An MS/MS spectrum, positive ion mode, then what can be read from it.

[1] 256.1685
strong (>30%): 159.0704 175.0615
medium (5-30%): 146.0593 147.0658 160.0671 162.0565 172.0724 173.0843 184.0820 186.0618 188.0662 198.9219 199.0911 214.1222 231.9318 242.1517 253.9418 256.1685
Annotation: Ion formula probably C17H22NO+. May be an in-source fragment. Some main peaks are unassigned, so the spectrum may be mixed. It comes off at 4.1 min.

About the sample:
Organism: Pseudomonas aeruginosa
Mass spectrometer: microTOF LC
Study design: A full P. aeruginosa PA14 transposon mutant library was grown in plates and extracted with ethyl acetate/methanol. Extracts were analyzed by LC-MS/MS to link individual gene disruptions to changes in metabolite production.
Strain: PA14
Extract: ethyl acetate/methanol
Genotype: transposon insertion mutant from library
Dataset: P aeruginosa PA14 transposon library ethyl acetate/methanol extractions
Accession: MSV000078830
